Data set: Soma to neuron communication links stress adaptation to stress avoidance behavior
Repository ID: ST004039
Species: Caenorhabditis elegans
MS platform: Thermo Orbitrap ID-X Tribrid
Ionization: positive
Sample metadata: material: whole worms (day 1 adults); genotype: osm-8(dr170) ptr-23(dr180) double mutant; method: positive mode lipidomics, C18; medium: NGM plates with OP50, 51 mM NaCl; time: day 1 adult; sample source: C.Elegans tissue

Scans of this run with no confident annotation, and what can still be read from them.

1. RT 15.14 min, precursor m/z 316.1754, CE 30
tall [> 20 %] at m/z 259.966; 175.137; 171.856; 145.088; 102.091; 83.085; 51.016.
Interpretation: Best ion formula, uncertain: C15H26NO6+. Another ion of the same compound would help confirm this. The spectrum may be mixed.

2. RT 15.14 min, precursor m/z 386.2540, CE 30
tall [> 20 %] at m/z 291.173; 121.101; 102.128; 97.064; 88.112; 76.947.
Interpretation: Best ion formula, uncertain: C20H36NO6+. This scan alone may not settle the call. (p = 0.74) The spectrum may be mixed.
Annotated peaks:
- 88.112 = C5H14N+
- 97.064 = C6H9O+
- 102.128 = C6H16N+
- 121.101 = C9H13+

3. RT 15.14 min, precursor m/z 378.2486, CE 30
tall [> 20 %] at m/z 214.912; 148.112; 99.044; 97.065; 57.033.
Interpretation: Best ion formula, uncertain: C18H36NO7+. (p = 0.71) The spectrum may be mixed.
Annotated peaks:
- 57.033 = C3H5O+
- 97.065 = C6H9O+
- 99.044 = C5H7O2+
- 148.112 = C10H14N+

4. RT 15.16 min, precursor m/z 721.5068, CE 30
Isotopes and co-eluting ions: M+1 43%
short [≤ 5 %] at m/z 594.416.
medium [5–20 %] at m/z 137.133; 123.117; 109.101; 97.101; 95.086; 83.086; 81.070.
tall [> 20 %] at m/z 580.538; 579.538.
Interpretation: Best ion formula, uncertain: C44H70N2O4P+. Another ion of the same compound would help confirm this.

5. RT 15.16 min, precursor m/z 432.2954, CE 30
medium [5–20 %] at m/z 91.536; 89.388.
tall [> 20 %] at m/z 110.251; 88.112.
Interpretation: Best ion formula, uncertain: C22H42NO7+. This scan alone may not settle the call. (p = 0.88) The spectrum may be mixed.
Annotated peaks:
- 88.112 = C5H14N+

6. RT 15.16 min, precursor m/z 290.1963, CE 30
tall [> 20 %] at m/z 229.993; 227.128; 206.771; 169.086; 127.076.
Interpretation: Best ion formula, uncertain: C14H28NO5+. This scan alone may not settle the call. Some main peaks are unassigned, so the spectrum may be mixed. The spectrum may be mixed.

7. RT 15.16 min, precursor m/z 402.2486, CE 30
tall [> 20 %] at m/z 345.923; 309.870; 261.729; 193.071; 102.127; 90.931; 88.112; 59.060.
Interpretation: Best ion formula, uncertain: C20H36NO7+. Another ion of the same compound would help confirm this. (p = 0.70) The spectrum may be mixed.
Annotated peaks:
- 88.112 = C5H14N+
- 102.127 = C6H16N+
- 193.071 = C7H13O6+

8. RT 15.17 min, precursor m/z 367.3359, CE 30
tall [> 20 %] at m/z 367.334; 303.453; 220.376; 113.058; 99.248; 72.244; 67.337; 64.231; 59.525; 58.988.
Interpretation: Best ion formula, uncertain: C27H43+. This scan alone may not settle the call. Some main peaks are unassigned, so the spectrum may be mixed. The spectrum may be mixed.

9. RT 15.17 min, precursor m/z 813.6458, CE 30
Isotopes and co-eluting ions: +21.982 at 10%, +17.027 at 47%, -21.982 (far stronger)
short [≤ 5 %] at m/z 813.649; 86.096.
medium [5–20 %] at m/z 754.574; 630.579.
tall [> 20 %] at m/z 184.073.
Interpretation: Best ion formula, uncertain: C44H91N2NaO7P+. (p = 0.67).
Annotated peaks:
- 86.096 = C5H12N+
- 630.579 = C39H77NNaO3+
- 813.649 = C44H91N2NaO7P+ (precursor)

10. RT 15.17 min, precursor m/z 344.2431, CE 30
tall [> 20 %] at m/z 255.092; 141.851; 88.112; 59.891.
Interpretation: Best ion formula, uncertain: C18H34NO5+. This scan alone may not settle the call. Some main peaks are unassigned, so the spectrum may be mixed. The spectrum may be mixed.

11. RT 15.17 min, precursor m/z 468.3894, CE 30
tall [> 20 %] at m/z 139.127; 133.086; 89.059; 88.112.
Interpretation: Best ion formula, uncertain: C24H54NO7+. This scan alone may not settle the call. (p = 0.70) The spectrum may be mixed.

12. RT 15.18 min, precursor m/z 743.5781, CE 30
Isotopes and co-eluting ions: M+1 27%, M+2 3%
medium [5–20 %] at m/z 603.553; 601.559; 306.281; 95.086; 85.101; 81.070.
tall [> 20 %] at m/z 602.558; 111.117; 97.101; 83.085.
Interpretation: Best ion formula, uncertain: C42H81NO7P+. What was isolated is the M+1 isotope of that ion. (p = 0.74)

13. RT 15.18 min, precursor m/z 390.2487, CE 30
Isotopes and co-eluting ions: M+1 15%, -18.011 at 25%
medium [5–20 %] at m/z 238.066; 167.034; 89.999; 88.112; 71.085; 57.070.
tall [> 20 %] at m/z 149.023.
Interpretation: Fragments with one fitting formula: 88.112 C5H14N+, 71.085 C5H11+, 57.070 C4H9+. Formula: undetermined. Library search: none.

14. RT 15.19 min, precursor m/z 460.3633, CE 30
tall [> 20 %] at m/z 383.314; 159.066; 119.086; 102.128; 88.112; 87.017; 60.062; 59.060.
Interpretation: Ion formula C25H50NO6+; adduct and structure open. (p = 0.96) The spectrum may be mixed.
Annotated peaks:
- 119.086 = C9H11+
- 383.314 = C23H43O4+ (C2H7NO2 lost)

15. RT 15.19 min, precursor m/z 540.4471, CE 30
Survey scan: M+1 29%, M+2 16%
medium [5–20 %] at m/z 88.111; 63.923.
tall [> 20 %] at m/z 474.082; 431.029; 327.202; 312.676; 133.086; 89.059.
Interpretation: Best ion formula, uncertain: C28H62NO8+. (p = 0.66).
Structure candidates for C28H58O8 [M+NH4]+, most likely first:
- 0.16 CCCCCCCCCCCCCCOCCOCCOCCOCCOCCOCCOCCO
- 0.84 none of these

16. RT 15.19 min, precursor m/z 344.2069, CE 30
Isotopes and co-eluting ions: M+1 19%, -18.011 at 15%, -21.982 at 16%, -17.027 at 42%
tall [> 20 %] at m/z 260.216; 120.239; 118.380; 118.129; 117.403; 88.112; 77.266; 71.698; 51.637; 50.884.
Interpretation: Best ion formula, uncertain: C17H30NO6+. Another ion of the same compound would help confirm this. Some main peaks are unassigned, so the spectrum may be mixed.

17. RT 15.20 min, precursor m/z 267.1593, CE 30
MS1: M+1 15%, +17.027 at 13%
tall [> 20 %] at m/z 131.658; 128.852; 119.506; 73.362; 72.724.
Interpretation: Best ion formula, uncertain: C15H23O4+. This scan alone may not settle the call. Some main peaks are unassigned, so the spectrum may be mixed.

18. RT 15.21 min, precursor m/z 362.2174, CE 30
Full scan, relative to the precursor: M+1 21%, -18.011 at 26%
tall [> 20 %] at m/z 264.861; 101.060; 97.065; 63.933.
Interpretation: Ion formula C17H32NO7+; adduct and structure open. This scan alone may not settle the call. (p = 0.93).
Annotated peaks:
- 97.065 = C6H9O+
- 101.060 = C5H9O2+
Structure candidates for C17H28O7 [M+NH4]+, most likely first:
- 0.23 [6-oxo-6-(2-prop-2-enoyloxyethoxy)hexyl] 6-hydroxyhexanoate, C=CC(=O)OCCOC(=O)CCCCCOC(=O)CCCCCO
- 0.77 none of these

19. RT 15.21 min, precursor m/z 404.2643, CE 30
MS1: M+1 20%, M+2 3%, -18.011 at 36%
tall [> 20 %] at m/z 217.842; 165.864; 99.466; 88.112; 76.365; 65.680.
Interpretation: Best ion formula, uncertain: C20H38NO7+. Another ion of the same compound would help confirm this. Some main peaks are unassigned, so the spectrum may be mixed.

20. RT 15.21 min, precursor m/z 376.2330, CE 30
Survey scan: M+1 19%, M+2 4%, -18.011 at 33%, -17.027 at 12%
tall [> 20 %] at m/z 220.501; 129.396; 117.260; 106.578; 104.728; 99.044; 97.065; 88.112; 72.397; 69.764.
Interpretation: Best ion formula, uncertain: C18H34NO7+. Another ion of the same compound would help confirm this. Some main peaks are unassigned, so the spectrum may be mixed.

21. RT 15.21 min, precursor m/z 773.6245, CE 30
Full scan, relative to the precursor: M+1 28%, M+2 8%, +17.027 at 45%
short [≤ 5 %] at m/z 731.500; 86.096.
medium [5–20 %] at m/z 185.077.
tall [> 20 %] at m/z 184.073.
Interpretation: Likely the lipid PC O-36:2 (C44H86NO7P, [M+H]+). What was isolated is the M+1 isotope of that ion. (p = 0.90)

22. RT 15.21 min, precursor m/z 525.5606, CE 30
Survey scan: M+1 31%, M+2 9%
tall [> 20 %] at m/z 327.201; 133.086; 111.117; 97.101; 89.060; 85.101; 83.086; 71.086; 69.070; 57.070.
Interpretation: Best ion formula, uncertain: C35H73O2+. (p = 0.58).
Annotated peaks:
- 57.070 = C4H9+
- 69.070 = C5H9+
- 71.086 = C5H11+
- 83.086 = C6H11+
- 85.101 = C6H13+
- 97.101 = C7H13+
- 111.117 = C8H15+
Structure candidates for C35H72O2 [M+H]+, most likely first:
- 0.09 OCCCCCCCCCCCCCCCCCCCCCCCCCCCCCCCCCCCO (in silico)
- 0.07 pentatriacontane-1,19-diol, CCCCCCCCCCCCCCCCC(O)CCCCCCCCCCCCCCCCCCO
- 0.03 CCCCCCCCCCCCCCCCCC(O)CCCCCCCCCCCCCCCCCO (in silico)
- 0.81 none of these

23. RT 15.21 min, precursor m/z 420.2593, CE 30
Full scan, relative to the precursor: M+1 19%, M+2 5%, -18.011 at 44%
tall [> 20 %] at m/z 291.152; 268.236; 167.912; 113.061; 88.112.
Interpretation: Best ion formula, uncertain: C20H38NO8+. This scan alone may not settle the call.

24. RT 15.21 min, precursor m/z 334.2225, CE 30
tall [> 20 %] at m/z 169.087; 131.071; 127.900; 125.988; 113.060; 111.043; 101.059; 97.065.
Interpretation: Ion formula C16H32NO6+; adduct and structure open. This scan alone may not settle the call. (p = 0.91) The spectrum may be mixed.
Annotated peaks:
- 97.065 = C6H9O+
- 101.059 = C5H9O2+
- 111.043 = C6H7O2+
- 113.060 = C6H9O2+

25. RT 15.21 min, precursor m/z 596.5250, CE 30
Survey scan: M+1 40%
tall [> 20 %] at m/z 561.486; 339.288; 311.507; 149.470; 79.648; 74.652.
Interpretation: Ion formula C36H70NO5+; adduct and structure open. This scan alone may not settle the call. Some main peaks are unassigned, so the spectrum may be mixed.

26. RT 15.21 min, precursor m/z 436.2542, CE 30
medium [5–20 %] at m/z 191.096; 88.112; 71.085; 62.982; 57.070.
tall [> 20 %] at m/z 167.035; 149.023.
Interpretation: Fragments with one fitting formula: 88.112 C5H14N+, 71.085 C5H11+, 57.070 C4H9+. Formula: undetermined. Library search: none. The spectrum may be mixed.

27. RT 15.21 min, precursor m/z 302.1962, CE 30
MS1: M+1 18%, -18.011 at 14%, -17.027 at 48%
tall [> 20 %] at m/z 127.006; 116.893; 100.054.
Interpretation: Best ion formula, uncertain: C15H28NO5+. This scan alone may not settle the call. Some main peaks are unassigned, so the spectrum may be mixed.

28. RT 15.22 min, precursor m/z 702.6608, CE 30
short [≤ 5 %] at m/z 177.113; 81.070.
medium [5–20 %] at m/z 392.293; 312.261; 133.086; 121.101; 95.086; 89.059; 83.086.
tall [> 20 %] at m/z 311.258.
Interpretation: Fragments with one fitting formula: 133.086 C6H13O3+, 95.086 C7H11+, 89.059 C4H9O2+, 83.086 C6H11+. Formula: undetermined. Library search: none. The spectrum may be mixed.

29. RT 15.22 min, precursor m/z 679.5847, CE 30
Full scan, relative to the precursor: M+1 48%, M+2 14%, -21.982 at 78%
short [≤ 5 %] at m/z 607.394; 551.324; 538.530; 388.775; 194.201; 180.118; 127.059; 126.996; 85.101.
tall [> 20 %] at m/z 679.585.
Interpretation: Best ion formula, uncertain: C40H80NaO6+. Another ion of the same compound would help confirm this.

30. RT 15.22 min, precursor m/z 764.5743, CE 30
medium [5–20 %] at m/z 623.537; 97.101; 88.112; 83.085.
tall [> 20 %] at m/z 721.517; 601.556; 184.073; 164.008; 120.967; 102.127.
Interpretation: Fragments with one fitting formula: 102.127 C6H16N+, 97.101 C7H13+, 88.112 C5H14N+, 83.085 C6H11+. Formula: undetermined. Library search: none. The spectrum may be mixed.

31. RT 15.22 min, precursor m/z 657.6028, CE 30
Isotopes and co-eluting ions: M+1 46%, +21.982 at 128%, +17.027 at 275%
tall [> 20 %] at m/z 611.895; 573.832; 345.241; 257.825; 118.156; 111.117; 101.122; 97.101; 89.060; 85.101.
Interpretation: Best ion formula, uncertain: C40H81O6+. (p = 0.59).
Annotated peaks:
- 85.101 = C6H13+
- 97.101 = C7H13+
- 111.117 = C8H15+

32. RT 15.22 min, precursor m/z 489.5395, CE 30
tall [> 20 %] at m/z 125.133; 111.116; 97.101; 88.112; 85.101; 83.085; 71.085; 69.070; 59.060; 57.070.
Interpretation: Fragments with one fitting formula: 125.133 C9H17+, 111.116 C8H15+, 97.101 C7H13+, 88.112 C5H14N+, 85.101 C6H13+, 83.085 C6H11+, 71.085 C5H11+, 69.070 C5H9+, 59.060 C2H7N2+, 57.070 C4H9+. Formula: undetermined. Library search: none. The spectrum may be mixed.

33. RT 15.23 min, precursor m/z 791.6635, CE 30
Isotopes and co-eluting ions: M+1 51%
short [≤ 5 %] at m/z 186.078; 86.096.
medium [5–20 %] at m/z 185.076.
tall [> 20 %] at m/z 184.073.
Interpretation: Best ion formula, uncertain: C44H92N2O7P+. (p = 0.72).
Annotated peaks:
- 184.073 = C5H15NO4P+

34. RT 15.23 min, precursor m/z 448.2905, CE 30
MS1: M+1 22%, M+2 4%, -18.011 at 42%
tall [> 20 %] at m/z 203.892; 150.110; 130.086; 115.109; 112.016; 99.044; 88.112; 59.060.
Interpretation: Fragments with one fitting formula: 130.086 C6H12NO2+, 99.044 C5H7O2+, 88.112 C5H14N+, 59.060 C2H7N2+. Formula: undetermined. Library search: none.
